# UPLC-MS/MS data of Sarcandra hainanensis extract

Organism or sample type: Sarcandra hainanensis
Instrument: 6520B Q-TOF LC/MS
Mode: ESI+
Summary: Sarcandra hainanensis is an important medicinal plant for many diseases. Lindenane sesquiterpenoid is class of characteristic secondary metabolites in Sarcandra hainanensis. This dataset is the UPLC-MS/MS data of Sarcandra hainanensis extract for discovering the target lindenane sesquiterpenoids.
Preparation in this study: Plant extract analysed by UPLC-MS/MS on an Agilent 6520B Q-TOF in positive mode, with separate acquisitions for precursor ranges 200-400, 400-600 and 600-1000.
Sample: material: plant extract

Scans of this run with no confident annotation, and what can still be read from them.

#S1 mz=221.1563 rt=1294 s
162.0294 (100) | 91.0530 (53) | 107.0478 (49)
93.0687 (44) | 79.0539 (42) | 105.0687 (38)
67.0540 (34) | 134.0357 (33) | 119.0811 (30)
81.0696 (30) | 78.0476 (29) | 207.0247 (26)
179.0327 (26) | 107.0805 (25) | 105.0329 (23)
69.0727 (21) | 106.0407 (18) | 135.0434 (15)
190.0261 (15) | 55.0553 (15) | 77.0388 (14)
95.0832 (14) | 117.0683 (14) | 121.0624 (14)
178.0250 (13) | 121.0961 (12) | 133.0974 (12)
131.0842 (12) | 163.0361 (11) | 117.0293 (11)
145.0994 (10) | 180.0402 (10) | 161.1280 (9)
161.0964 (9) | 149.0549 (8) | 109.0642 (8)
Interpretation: By mass alone: 55.0553 C4H7+. Formula: undetermined. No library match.

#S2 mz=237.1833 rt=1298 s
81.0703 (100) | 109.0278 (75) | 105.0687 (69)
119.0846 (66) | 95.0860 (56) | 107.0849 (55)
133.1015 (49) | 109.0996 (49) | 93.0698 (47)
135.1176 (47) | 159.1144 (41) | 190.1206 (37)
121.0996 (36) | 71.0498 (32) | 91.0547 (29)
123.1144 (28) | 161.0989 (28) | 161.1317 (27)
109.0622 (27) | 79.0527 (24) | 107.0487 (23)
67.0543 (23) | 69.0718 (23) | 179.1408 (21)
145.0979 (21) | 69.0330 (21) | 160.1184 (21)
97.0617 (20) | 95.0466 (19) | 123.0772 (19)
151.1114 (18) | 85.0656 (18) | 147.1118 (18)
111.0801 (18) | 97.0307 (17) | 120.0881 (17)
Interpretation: Likely formula C15H24O2 ([M+H]+, ion C15H25O2+). Confidence 0.82.
Annotated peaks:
  67.0543 = C5H7+ loss of C10H18O2
  69.0330 = C4H5O+ loss of C11H20O
  71.0498 = C4H7O+ loss of C11H18O
  79.0527 = C6H7+ loss of C9H18O2
  81.0703 = C6H9+ loss of C9H16O2
  85.0656 = C5H9O+ loss of C10H16O
  91.0547 = C7H7+ loss of C8H18O2
  93.0698 = C7H9+ loss of C8H16O2
  95.0860 = C7H11+ loss of C8H14O2
  105.0687 = C8H9+ loss of C7H16O2
  107.0487 = C7H7O+ loss of C8H18O
  107.0849 = C8H11+ loss of C7H14O2
  109.0278 = C6H5O2+ loss of C9H20
  109.0996 = C8H13+ loss of C7H12O2
  111.0801 = C7H11O+ loss of C8H14O
  119.0846 = C9H11+ loss of C6H14O2
  135.1176 = C10H15+ loss of C5H10O2
  151.1114 = C10H15O+ loss of C5H10O
  161.1317 = C12H17+ loss of C3H8O2
  179.1408 = C12H19O+ loss of C3H6O

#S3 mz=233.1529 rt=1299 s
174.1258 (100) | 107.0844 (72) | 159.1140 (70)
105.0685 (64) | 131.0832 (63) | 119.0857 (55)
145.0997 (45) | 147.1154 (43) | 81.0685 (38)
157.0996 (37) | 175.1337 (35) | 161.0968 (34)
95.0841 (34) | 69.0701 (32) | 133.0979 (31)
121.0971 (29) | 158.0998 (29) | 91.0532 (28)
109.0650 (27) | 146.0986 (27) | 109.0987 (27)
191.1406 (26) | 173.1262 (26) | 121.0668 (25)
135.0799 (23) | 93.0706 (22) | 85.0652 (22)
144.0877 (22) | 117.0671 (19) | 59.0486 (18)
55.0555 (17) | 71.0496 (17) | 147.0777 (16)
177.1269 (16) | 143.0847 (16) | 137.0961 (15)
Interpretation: Ion formula C15H21O2+; adduct and structure open. Confidence 0.98.
Annotated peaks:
  59.0486 = C3H7O+ loss of C12H14O
  69.0701 = C5H9+ loss of C10H12O2
  71.0496 = C4H7O+ loss of C11H14O
  81.0685 = C6H9+ loss of C9H12O2
  85.0652 = C5H9O+ loss of C10H12O
  91.0532 = C7H7+ loss of C8H14O2
  93.0706 = C7H9+ loss of C8H12O2
  95.0841 = C7H11+ loss of C8H10O2
  105.0685 = C8H9+ loss of C7H12O2
  107.0844 = C8H11+ loss of C7H10O2
  109.0650 = C7H9O+ loss of C8H12O
  119.0857 = C9H11+ loss of C6H10O2
  135.0799 = C9H11O+ loss of C6H10O
  137.0961 = C9H13O+ loss of C6H8O
  143.0847 = C11H11+ loss of C4H10O2
  147.1154 = C11H15+ loss of C4H6O2
  157.0996 = C12H13+ loss of C3H8O2
  161.0968 = C11H13O+ loss of C4H8O
  177.1269 = C12H17O+ loss of C3H4O
  191.1406 = C13H19O+ loss of C2H2O

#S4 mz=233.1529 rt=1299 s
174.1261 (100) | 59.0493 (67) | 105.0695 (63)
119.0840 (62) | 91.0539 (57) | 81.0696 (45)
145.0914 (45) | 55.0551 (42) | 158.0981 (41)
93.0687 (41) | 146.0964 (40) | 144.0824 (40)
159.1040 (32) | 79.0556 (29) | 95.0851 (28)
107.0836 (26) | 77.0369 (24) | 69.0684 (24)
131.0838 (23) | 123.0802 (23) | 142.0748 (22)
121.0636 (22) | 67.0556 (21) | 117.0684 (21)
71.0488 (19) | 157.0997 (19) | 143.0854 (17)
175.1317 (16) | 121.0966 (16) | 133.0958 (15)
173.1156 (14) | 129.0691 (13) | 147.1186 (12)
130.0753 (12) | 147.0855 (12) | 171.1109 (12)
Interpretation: Ion formula C15H21O2+; adduct and structure open. Confidence 1.00.
Annotated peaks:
  55.0551 = C4H7+ loss of C11H14O2
  59.0493 = C3H7O+ loss of C12H14O
  69.0684 = C5H9+ loss of C10H12O2
  71.0488 = C4H7O+ loss of C11H14O
  77.0369 = C6H5+ loss of C9H16O2
  81.0696 = C6H9+ loss of C9H12O2
  91.0539 = C7H7+ loss of C8H14O2
  93.0687 = C7H9+ loss of C8H12O2
  95.0851 = C7H11+ loss of C8H10O2
  105.0695 = C8H9+ loss of C7H12O2
  107.0836 = C8H11+ loss of C7H10O2
  117.0684 = C9H9+ loss of C6H12O2
  119.0840 = C9H11+ loss of C6H10O2
  121.0636 = C8H9O+ loss of C7H12O
  123.0802 = C8H11O+ loss of C7H10O
  143.0854 = C11H11+ loss of C4H10O2
  157.0997 = C12H13+ loss of C3H8O2

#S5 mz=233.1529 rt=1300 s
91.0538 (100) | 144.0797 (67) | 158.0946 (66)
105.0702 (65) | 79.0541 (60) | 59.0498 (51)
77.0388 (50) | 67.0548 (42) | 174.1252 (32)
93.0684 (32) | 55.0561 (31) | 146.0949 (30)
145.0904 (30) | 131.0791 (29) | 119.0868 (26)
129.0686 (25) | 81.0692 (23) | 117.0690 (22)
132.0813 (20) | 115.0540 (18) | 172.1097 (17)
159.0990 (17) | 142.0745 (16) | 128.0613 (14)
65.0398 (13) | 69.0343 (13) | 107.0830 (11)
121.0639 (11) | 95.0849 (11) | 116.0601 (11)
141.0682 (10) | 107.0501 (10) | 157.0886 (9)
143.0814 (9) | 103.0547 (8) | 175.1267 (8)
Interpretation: Likely formula C15H20O2 ([M+H]+, ion C15H21O2+). Confidence 0.84.
Annotated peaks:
  59.0498 = C3H7O+ loss of C12H14O
  65.0398 = C5H5+ loss of C10H16O2
  67.0548 = C5H7+ loss of C10H14O2
  69.0343 = C4H5O+ loss of C11H16O
  77.0388 = C6H5+ loss of C9H16O2
  79.0541 = C6H7+ loss of C9H14O2
  81.0692 = C6H9+ loss of C9H12O2
  91.0538 = C7H7+ loss of C8H14O2
  93.0684 = C7H9+ loss of C8H12O2
  95.0849 = C7H11+ loss of C8H10O2
  103.0547 = C8H7+ loss of C7H14O2
  105.0702 = C8H9+ loss of C7H12O2
  107.0501 = C7H7O+ loss of C8H14O
  115.0540 = C9H7+ loss of C6H14O2
  117.0690 = C9H9+ loss of C6H12O2
  121.0639 = C8H9O+ loss of C7H12O

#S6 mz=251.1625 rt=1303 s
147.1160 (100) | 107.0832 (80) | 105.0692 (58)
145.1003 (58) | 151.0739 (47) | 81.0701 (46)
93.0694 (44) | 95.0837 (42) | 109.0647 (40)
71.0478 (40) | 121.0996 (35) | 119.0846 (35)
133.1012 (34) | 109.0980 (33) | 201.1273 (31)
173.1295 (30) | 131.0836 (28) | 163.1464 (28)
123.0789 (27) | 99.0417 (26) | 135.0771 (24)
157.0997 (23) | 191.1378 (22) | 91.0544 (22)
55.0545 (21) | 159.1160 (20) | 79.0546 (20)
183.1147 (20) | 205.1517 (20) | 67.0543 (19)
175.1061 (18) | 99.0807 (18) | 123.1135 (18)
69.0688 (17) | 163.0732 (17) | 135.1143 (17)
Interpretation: Likely formula C15H22O3 ([M+H]+, ion C15H23O3+). Confidence 0.84.
Annotated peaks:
  55.0545 = C4H7+ loss of C11H16O3
  67.0543 = C5H7+ loss of C10H16O3
  69.0688 = C5H9+ loss of C10H14O3
  71.0478 = C4H7O+ loss of C11H16O2
  79.0546 = C6H7+ loss of C9H16O3
  81.0701 = C6H9+ loss of C9H14O3
  91.0544 = C7H7+ loss of C8H16O3
  93.0694 = C7H9+ loss of C8H14O3
  95.0837 = C7H11+ loss of C8H12O3
  99.0807 = C6H11O+ loss of C9H12O2
  105.0692 = C8H9+ loss of C7H14O3
  109.0647 = C7H9O+ loss of C8H14O2
  119.0846 = C9H11+ loss of C6H12O3
  123.0789 = C8H11O+ loss of C7H12O2
  147.1160 = C11H15+ loss of C4H8O3
  151.0739 = C9H11O2+ loss of C6H12O
  157.0997 = C12H13+ loss of C3H10O3
  159.1160 = C12H15+ loss of C3H8O3
  163.0732 = C10H11O2+ loss of C5H12O
  163.1464 = C12H19+ loss of C3H4O3
  183.1147 = C14H15+ loss of CH8O3
  201.1273 = C14H17O+ loss of CH6O2

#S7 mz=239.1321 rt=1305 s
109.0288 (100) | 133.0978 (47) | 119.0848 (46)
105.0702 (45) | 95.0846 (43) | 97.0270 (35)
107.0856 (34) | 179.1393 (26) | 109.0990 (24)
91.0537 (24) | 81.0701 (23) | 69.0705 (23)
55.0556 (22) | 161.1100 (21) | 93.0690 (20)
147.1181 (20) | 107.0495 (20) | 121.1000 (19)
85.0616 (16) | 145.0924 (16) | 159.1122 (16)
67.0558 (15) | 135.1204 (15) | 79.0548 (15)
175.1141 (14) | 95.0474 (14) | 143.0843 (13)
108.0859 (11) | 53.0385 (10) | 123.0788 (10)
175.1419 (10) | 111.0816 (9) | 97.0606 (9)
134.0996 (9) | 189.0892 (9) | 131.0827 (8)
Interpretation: By mass alone: 107.0856 C8H11+, 105.0702 C8H9+, 81.0701 C6H9+, 79.0548 C6H7+, 69.0705 C5H9+, 53.0385 C4H5+. Formula: undetermined. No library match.

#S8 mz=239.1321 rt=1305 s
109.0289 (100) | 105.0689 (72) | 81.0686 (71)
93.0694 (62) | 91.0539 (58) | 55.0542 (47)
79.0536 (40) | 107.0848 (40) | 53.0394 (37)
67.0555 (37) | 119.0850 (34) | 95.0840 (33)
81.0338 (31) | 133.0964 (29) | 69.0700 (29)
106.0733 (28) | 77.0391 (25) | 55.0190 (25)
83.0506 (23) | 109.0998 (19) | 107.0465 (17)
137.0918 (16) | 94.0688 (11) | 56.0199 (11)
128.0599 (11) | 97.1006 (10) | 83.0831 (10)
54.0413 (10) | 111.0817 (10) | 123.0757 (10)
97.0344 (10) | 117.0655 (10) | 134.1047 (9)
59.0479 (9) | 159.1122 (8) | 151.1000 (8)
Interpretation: By mass alone: 119.0850 C9H11+, 97.1006 C7H13+, 93.0694 C7H9+, 91.0539 C7H7+, 77.0391 C6H5+, 69.0700 C5H9+, 59.0479 C3H7O+, 55.0542 C4H7+, 53.0394 C4H5+. Commonly read as 91.0539 (benzyl or tropylium), though other structures fit. Formula: undetermined. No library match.
